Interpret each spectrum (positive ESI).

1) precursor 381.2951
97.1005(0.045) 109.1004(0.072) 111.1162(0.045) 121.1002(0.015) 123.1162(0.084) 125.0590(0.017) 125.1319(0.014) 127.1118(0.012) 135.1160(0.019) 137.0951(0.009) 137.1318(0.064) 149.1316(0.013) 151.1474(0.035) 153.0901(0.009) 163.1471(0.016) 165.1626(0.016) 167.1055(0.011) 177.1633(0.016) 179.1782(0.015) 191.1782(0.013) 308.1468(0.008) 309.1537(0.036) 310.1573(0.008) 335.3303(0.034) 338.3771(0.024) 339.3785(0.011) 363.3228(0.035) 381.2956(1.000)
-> Low-mass fragments fit 165.1626 C12H21+, 163.1471 C12H19+, 151.1474 C11H19+, 149.1316 C11H17+, 137.1318 C10H17+, 135.1160 C10H15+, 127.1118 C8H15O+, 125.1319 C9H17+, 123.1162 C9H15+, 121.1002 C9H13+, 111.1162 C8H15+, 109.1004 C8H13+, 97.1005 C7H13+. RT = 1747 s

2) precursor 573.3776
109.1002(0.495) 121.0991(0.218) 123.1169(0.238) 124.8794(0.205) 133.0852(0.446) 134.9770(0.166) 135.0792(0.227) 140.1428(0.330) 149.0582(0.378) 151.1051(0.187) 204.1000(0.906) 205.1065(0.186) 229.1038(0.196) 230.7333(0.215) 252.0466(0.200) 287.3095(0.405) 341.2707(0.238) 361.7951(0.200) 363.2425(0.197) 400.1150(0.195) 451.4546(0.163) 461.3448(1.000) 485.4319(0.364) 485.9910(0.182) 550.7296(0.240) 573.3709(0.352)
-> Low-mass fragments fit 140.1428 C9H18N+, 123.1169 C9H15+, 109.1002 C8H13+. RT = 1748 s

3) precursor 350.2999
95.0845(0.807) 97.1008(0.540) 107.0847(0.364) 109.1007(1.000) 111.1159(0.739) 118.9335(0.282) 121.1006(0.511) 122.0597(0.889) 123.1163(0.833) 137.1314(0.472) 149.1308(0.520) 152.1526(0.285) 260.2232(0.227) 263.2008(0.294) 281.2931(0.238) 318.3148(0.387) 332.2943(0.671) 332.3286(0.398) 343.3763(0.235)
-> Low-mass fragments fit 137.1314 C10H17+, 123.1163 C9H15+, 121.1006 C9H13+, 111.1159 C8H15+, 109.1007 C8H13+, 107.0847 C8H11+, 97.1008 C7H13+, 95.0845 C7H11+. RT = 1751 s

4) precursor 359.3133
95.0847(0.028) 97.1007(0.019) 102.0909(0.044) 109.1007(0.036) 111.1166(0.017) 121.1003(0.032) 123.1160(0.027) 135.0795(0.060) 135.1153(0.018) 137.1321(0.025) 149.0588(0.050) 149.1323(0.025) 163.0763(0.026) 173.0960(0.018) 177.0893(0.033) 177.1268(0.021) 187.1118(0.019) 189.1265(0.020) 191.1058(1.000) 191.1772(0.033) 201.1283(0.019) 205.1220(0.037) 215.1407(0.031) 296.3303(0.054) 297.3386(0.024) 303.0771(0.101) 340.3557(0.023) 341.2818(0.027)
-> Unknown. RT = 1755 s

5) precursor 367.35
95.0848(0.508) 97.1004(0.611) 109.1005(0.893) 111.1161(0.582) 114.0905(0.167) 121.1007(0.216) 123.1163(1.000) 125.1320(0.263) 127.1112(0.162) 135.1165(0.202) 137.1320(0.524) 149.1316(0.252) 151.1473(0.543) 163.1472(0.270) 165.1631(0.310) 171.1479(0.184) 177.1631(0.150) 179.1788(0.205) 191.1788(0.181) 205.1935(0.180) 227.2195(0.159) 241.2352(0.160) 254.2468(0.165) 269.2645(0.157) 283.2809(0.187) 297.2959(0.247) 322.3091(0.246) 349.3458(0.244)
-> Low-mass fragments fit 165.1631 C12H21+, 163.1472 C12H19+, 151.1473 C11H19+, 149.1316 C11H17+, 137.1320 C10H17+, 135.1165 C10H15+, 125.1320 C9H17+, 123.1163 C9H15+, 121.1007 C9H13+, 111.1161 C8H15+, 109.1005 C8H13+, 97.1004 C7H13+, 95.0848 C7H11+. RT = 1756 s

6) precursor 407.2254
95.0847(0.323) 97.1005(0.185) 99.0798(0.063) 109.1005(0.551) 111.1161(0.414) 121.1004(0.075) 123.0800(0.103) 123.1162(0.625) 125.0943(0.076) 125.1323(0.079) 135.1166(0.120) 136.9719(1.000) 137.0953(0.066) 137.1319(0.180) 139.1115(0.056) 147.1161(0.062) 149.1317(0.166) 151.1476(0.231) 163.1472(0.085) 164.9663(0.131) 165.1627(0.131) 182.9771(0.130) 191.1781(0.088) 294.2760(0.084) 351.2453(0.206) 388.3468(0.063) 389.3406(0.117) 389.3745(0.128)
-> Low-mass fragments fit 165.1627 C12H21+, 163.1472 C12H19+, 151.1476 C11H19+, 149.1317 C11H17+, 147.1161 C11H15+, 139.1115 C9H15O+, 137.1319 C10H17+, 135.1166 C10H15+, 125.1323 C9H17+, 123.1162 C9H15+, 121.1004 C9H13+, 111.1161 C8H15+, 109.1005 C8H13+, 97.1005 C7H13+, 95.0847 C7H11+. RT = 1780 s

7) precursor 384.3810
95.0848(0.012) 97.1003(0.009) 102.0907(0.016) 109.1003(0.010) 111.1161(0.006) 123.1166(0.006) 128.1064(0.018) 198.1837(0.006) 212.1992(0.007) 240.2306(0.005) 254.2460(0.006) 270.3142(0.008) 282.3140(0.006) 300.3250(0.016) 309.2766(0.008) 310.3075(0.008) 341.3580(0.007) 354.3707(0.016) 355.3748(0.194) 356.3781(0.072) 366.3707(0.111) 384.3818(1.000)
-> Low-mass fragments fit 109.1003 C8H13+, 95.0848 C7H11+. RT = 1784 s

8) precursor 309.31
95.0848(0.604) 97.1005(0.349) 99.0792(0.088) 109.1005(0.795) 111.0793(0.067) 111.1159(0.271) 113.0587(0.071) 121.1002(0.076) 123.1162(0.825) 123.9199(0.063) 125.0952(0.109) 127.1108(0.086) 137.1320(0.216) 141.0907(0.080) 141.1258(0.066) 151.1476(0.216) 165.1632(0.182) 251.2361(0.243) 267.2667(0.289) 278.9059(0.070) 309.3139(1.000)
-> Low-mass fragments fit 109.1005 C8H13+, 97.1005 C7H13+, 95.0848 C7H11+. RT = 1798 s

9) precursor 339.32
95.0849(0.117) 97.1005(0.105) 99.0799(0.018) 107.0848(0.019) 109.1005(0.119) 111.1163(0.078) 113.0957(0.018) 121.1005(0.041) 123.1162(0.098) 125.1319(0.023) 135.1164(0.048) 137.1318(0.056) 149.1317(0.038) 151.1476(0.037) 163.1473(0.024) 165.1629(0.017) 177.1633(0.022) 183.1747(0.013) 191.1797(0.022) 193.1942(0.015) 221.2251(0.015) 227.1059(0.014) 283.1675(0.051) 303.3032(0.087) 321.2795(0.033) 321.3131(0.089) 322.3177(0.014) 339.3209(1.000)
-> Low-mass fragments fit 137.1318 C10H17+, 135.1164 C10H15+, 125.1319 C9H17+, 123.1162 C9H15+, 121.1005 C9H13+, 111.1163 C8H15+, 109.1005 C8H13+, 107.0848 C8H11+, 97.1005 C7H13+, 95.0849 C7H11+. RT = 1799 s

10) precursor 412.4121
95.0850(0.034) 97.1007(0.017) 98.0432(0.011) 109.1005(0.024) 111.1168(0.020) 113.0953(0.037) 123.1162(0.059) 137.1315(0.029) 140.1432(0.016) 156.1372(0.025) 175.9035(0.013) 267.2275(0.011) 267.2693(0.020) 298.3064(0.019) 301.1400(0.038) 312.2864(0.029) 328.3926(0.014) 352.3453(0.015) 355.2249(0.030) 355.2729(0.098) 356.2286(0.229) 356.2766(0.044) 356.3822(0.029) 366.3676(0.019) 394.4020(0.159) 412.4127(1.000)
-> Low-mass fragments fit 140.1432 C9H18N+, 137.1315 C10H17+, 123.1162 C9H15+, 111.1168 C8H15+, 109.1005 C8H13+, 97.1007 C7H13+, 95.0850 C7H11+. RT = 1803 s

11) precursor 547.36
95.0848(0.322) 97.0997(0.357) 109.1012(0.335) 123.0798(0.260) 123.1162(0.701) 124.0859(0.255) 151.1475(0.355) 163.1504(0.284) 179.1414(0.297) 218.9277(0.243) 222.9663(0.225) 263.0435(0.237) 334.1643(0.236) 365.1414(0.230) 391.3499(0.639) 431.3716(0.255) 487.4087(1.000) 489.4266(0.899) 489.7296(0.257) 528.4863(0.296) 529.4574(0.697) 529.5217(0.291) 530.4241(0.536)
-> Low-mass fragments fit 151.1475 C11H19+, 124.0859 C6H10N3+, 123.1162 C9H15+, 109.1012 C8H13+, 97.0997 C7H13+, 95.0848 C7H11+. RT = 1811 s

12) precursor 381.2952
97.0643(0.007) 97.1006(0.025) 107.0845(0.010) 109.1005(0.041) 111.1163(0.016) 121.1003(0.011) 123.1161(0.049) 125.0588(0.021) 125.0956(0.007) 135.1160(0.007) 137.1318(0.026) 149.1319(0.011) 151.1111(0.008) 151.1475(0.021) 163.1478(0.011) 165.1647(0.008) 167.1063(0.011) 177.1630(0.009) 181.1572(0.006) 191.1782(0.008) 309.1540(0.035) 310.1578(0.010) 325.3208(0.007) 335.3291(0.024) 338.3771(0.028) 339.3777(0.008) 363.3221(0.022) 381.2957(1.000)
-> Low-mass fragments fit 163.1478 C12H19+, 151.1475 C11H19+, 149.1319 C11H17+, 137.1318 C10H17+, 135.1160 C10H15+, 123.1161 C9H15+, 121.1003 C9H13+, 111.1163 C8H15+, 109.1005 C8H13+, 107.0845 C8H11+, 97.1006 C7H13+. RT = 1814 s

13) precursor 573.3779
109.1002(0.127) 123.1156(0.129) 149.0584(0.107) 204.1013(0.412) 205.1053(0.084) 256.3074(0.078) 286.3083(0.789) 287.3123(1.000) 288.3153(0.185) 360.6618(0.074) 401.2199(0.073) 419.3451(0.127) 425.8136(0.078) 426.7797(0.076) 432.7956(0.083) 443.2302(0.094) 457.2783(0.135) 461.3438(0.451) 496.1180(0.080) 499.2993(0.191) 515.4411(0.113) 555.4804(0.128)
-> Low-mass fragments fit 123.1156 C9H15+, 109.1002 C8H13+. RT = 1815 s

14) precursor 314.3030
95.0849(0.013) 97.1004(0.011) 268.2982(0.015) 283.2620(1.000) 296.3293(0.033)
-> No confident match or formula. RT = 1816 s

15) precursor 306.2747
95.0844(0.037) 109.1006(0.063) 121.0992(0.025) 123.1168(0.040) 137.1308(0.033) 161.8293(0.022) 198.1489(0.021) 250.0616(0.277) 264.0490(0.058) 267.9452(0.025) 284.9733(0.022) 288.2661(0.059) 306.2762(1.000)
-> Low-mass fragments fit 95.0844 C7H11+. RT = 1817 s

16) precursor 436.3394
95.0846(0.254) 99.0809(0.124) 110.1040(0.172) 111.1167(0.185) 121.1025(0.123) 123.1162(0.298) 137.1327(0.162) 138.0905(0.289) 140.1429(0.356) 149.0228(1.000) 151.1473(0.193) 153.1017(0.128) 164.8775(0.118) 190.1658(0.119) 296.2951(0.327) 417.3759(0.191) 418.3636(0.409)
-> Low-mass fragments fit 151.1473 C11H19+, 140.1429 C9H18N+, 137.1327 C10H17+, 123.1162 C9H15+, 111.1167 C8H15+, 99.0809 C6H11O+, 95.0846 C7H11+. RT = 1831 s

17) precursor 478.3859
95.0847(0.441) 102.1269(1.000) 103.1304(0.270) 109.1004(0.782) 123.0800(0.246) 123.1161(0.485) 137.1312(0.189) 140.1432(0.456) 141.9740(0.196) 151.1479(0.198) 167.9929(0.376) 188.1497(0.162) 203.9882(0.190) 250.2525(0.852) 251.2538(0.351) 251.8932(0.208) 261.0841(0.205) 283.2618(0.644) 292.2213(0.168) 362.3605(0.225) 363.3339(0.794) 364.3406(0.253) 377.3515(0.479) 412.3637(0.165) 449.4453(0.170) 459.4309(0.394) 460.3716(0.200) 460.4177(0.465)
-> Low-mass fragments fit 151.1479 C11H19+, 140.1432 C9H18N+, 137.1312 C10H17+, 123.1161 C9H15+, 109.1004 C8H13+, 102.1269 C6H16N+, 95.0847 C7H11+. RT = 1832 s

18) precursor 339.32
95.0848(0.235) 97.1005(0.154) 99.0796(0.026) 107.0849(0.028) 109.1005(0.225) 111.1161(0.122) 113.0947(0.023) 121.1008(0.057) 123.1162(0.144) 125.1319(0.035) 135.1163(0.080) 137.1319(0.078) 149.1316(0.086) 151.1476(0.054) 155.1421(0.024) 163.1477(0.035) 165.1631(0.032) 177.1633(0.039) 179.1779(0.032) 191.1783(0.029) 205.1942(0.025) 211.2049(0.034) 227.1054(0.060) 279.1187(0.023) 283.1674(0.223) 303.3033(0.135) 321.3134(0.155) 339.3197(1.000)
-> Low-mass fragments fit 137.1319 C10H17+, 135.1163 C10H15+, 125.1319 C9H17+, 123.1162 C9H15+, 121.1008 C9H13+, 111.1161 C8H15+, 109.1005 C8H13+, 107.0849 C8H11+, 97.1005 C7H13+, 95.0848 C7H11+. RT = 1866 s

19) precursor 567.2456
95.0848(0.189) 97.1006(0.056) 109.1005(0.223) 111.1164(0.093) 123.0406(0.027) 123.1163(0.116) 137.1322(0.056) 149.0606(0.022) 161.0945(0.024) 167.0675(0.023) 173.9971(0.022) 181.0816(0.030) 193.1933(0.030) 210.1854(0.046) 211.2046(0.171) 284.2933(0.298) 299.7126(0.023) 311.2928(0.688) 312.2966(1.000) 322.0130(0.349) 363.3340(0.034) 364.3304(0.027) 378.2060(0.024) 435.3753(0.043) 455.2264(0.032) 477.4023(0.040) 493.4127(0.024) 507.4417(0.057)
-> Low-mass fragments fit 137.1322 C10H17+, 123.1163 C9H15+, 111.1164 C8H15+, 109.1005 C8H13+, 97.1006 C7H13+, 95.0848 C7H11+. RT = 1868 s

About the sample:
Organism or sample type: Homo sapiens
Instrument: LTQ Orbitrap Velos
Sample metadata: extract: MPLEx chloroform phase (lipids); material: primary human microvascular endothelial cells; time: 48 h; method: lipidomics, positive mode, HSS T3 column, LTQ Orbitrap Velos; treatment: icMERS-CoV infection
Title: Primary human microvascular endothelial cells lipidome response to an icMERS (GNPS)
